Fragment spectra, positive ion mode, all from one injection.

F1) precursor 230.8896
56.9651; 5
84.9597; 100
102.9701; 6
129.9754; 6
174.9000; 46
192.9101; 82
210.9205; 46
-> Likely inorganic or metal-containing ion. (p = 0.80). Retention 12.2 min.

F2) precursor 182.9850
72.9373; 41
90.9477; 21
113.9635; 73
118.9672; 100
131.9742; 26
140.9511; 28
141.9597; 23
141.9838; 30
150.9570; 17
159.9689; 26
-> Likely inorganic or metal-containing ion. (p = 0.80). Retention 12.2 min.

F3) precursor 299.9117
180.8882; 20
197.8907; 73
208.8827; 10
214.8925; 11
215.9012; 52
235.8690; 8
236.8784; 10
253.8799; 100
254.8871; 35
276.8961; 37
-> Likely inorganic or metal-containing ion. (p = 0.80). Retention 12.2 min.

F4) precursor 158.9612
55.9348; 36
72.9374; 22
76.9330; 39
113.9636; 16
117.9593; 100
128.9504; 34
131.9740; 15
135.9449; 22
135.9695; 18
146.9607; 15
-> Likely inorganic or metal-containing ion. (p = 0.80). Retention 12.2 min.

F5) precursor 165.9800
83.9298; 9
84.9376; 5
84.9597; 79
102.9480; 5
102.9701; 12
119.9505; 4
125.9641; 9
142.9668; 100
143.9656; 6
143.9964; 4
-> Likely inorganic or metal-containing ion. (p = 0.80). Retention 12.2 min.

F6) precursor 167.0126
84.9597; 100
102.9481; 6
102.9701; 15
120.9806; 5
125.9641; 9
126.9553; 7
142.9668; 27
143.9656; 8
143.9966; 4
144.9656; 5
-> Likely inorganic or metal-containing ion. (p = 0.80). Retention 12.3 min.

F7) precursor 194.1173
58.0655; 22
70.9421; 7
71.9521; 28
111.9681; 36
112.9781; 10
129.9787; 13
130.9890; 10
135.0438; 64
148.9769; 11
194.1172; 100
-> Likely formula C11H16NO2 ([M]+, ion C11H16NO2+). Retention 12.3 min.

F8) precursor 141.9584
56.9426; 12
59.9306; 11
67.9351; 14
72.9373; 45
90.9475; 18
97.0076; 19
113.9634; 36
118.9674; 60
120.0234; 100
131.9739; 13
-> Likely inorganic or metal-containing ion. (p = 0.80). Retention 12.3 min.

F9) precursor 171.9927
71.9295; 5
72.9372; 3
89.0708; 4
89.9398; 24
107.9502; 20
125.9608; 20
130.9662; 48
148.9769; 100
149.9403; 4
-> Likely inorganic or metal-containing ion. (p = 0.80). Retention 12.3 min.

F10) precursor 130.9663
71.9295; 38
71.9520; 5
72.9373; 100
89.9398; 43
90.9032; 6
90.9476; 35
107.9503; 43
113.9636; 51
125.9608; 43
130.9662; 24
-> Likely inorganic or metal-containing ion. (p = 0.80). Retention 12.3 min.

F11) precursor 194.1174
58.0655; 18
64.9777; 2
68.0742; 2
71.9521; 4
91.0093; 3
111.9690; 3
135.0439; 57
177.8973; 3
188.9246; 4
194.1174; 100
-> [M+H]+ of C11H15NO2; best candidate, uncertain: Butyl 4-aminobenzoate, CCCCOC(=O)c1ccc(N)cc1. A better scan would help confirm this. (p = 0.58). Retention 12.5 min.
Peaks: 58.0655 C3H8N+ | 135.0439 C8H7O2+ loss of C3H9N | 194.1174 C11H16NO2+ precursor
Ranked candidates for C11H15NO2 [M+H]+: Butyl 4-aminobenzoate, CCCCOC(=O)c1ccc(N)cc1 0.58 | 1,3-Benzodioxolylbutanamine, CCC(N)Cc1ccc2c(c1)OCO2 0.03 | something else 0.39

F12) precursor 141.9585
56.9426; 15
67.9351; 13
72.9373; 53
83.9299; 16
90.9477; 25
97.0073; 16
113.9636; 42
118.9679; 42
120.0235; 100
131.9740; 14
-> Likely inorganic or metal-containing ion. (p = 0.80). Retention 12.5 min.

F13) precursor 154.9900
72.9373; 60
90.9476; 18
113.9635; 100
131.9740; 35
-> Likely inorganic or metal-containing ion. (p = 0.80). Retention 12.5 min.

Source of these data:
Sample origin: Rattus
MS platform: Q Exactive
Preparation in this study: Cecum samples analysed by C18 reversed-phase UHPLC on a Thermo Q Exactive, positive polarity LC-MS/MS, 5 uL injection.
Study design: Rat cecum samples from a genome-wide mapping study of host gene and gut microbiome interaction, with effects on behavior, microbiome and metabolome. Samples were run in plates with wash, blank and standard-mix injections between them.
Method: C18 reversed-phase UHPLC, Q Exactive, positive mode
Material: cecum
Title: SEED - Rat Cecum
Tags: SEED, CMI, rat, cecum
